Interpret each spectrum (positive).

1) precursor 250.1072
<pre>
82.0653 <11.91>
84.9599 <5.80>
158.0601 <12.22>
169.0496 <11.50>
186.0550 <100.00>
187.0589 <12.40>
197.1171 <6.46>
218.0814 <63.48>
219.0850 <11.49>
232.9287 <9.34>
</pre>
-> Likely formula C13H15NO4 ([M+H]+, ion C13H16NO4+). Observed at 72 s.
Peak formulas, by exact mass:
- 82.0653 C5H8N+
- 158.0601 C10H8NO+
- 169.0496 C8H9O4+
- 186.0550 C11H8NO2+
- 218.0814 C12H12NO3+

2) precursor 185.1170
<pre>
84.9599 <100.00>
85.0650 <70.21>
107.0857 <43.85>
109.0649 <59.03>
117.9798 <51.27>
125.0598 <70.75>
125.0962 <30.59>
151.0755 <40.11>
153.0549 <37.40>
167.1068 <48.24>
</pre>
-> Likely formula C10H16O3 ([M+H]+, ion C10H17O3+). Observed at 73 s.
Peak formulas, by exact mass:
- 85.0650 C5H9O+
- 107.0857 C8H11+
- 109.0649 C7H9O+
- 125.0598 C7H9O2+
- 151.0755 C9H11O2+
- 167.1068 C10H15O2+

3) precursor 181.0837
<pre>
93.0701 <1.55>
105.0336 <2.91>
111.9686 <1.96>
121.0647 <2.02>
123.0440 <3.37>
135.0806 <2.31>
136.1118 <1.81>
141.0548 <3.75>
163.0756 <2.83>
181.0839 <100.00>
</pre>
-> Ion formula probably C8H14NaO3+. Observed at 72 s.

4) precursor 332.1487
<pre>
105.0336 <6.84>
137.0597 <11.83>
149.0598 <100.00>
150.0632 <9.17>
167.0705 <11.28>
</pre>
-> Tentatively Diethylene glycol dibenzoate, O=C(OCCOCCOC(=O)c1ccccc1)c1ccccc1 (C18H18O5, [M+NH4]+). Class: Benzene and substituted derivatives. Observed at 71 s.
Chance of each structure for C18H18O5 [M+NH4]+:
- 69% Diethylene glycol dibenzoate, O=C(OCCOCCOC(=O)c1ccccc1)c1ccccc1
- 31% something else
Peak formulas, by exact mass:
- 105.0336 C7H5O+
- 137.0597 C8H9O2+
- 149.0598 C9H9O2+
- 167.0705 C9H11O3+

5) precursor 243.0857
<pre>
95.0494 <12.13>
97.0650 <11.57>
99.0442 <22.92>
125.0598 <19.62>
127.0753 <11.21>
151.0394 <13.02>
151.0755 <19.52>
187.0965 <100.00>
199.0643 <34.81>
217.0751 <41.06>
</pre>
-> Likely formula C11H14O6 ([M+H]+, ion C11H15O6+). A better scan would help confirm this. Observed at 71 s.
Chance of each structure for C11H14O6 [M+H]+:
- 39% 2,3-dihydroxy-1-(4-hydroxy-3,5-dimethoxyphenyl)propan-1-one, COc1cc(C(=O)C(O)CO)cc(OC)c1O
- 3% methyl 2-hydroxy-2-(4-hydroxy-3,5-dimethoxyphenyl)acetate, COC(=O)C(O)c1cc(OC)c(O)c(OC)c1
- 58% something else
Peak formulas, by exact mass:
- 95.0494 C6H7O+
- 97.0650 C6H9O+
- 99.0442 C5H7O2+
- 125.0598 C7H9O2+
- 127.0753 C7H11O2+
- 151.0394 C8H7O3+
- 151.0755 C9H11O2+
- 187.0965 C9H15O4+

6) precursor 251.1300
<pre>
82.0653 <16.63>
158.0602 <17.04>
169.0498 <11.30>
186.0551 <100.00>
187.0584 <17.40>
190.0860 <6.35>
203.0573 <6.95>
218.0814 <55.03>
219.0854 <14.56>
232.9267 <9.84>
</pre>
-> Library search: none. No formula scored well. Small ions: 82.0653 C5H8N+. Observed at 71 s.

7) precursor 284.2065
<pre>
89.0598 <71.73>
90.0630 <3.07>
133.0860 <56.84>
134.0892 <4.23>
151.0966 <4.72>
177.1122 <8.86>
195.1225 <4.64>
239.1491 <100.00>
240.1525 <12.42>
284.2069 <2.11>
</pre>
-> Tentatively 3,6,9,12,15-Pentaoxaheptadecan-1-ol, CCOCCOCCOCCOCCOCCO (C12H26O6, [M+NH4]+). Class: Organooxygen compounds. Observed at 74 s.
Chance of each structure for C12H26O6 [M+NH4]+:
- 55% 3,6,9,12,15-Pentaoxaheptadecan-1-ol, CCOCCOCCOCCOCCOCCO
- 45% something else
Peak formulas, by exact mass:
- 89.0598 C4H9O2+
- 133.0860 C6H13O3+
- 151.0966 C6H15O4+
- 195.1225 C8H19O5+
- 239.1491 C10H23O6+
- 284.2069 C12H30NO6+ (precursor)

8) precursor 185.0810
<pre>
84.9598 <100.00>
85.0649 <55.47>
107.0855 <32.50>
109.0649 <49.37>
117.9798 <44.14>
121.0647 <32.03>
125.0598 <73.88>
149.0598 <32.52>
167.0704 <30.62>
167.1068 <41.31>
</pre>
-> Likely formula C9H12O4 ([M+H]+, ion C9H13O4+). Observed at 71 s.
Peak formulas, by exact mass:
- 85.0649 C5H9O+
- 107.0855 C8H11+
- 109.0649 C7H9O+
- 121.0647 C8H9O+
- 125.0598 C7H9O2+
- 149.0598 C9H9O2+
- 167.0704 C9H11O3+

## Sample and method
Organism or sample type: Homo sapiens
Acquired on: Q Exactive
Sample metadata: extract: ethanol-water (9:1); method: C18 reverse phase, positive ESI, Q Exactive; time: day 8; material: arm skin swab
Tags: SEED, untargeted metabolomics, fecal
MassIVE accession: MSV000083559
